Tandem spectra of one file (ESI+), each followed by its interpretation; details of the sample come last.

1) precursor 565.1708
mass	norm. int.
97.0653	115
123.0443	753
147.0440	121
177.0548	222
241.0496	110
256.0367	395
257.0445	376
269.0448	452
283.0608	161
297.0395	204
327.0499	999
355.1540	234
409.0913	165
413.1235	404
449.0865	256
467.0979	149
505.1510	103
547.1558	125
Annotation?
Ion formula probably C30H29O11+. Energy setting: 27.5.
Annotated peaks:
- m/z 97.0653 C6H9O+
- m/z 123.0443 C7H7O2+
- m/z 147.0440 C9H7O2+
- m/z 177.0548 C10H9O3+
- m/z 241.0496 C14H9O4+
- m/z 256.0367 C14H8O5+•
- m/z 257.0445 C14H9O5+
- m/z 269.0448 C15H9O5+
- m/z 283.0608 C16H11O5+
- m/z 297.0395 C16H9O6+
- m/z 327.0499 C17H11O7+
- m/z 355.1540 C21H23O5+
- m/z 409.0913 C22H17O8+ (loss of C8H12O3)
- m/z 413.1235 C22H21O8+ (loss of C8H8O3)
- m/z 449.0865 C24H17O9+ (loss of C6H12O2)
- m/z 467.0979 C24H19O10+ (loss of C6H10O)
- m/z 505.1510 C28H25O9+ (loss of C2H4O2)

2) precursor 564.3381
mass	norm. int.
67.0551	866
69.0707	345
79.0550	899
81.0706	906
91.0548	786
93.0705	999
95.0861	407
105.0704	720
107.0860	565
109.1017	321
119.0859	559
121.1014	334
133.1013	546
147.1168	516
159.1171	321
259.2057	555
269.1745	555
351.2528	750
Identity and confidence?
Ion C27H50NO11+, likely [M+NH4]+ of C27H46O11; structure open. Energy setting: 27.5.
Annotated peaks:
- m/z 67.0551 C5H7+
- m/z 69.0707 C5H9+
- m/z 79.0550 C6H7+
- m/z 81.0706 C6H9+
- m/z 91.0548 C7H7+
- m/z 93.0705 C7H9+
- m/z 95.0861 C7H11+
- m/z 105.0704 C8H9+
- m/z 107.0860 C8H11+
- m/z 109.1017 C8H13+
- m/z 119.0859 C9H11+
- m/z 121.1014 C9H13+
- m/z 133.1013 C10H13+
- m/z 147.1168 C11H15+
- m/z 159.1171 C12H15+
- m/z 259.2057 C18H27O+
- m/z 269.1745 C15H25O4+
- m/z 351.2528 C21H35O4+

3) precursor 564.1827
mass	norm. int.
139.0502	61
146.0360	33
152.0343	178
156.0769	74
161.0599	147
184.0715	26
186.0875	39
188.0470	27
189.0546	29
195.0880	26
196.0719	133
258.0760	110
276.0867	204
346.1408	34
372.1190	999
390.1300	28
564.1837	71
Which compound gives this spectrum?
By mass alone: 156.0769 C6H10N3O2+, 139.0502 C6H7N2O2+. Candidate ion formulas, none certain: C25H30N3O12+ (score 0.41, explains 94%). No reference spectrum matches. Energy setting: 27.5.

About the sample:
Study organism: Coffea arabica
Acquired on: Q Exactive
Title: Reference metabolome of Coffea arabica, several tissues, redundant spectra removed
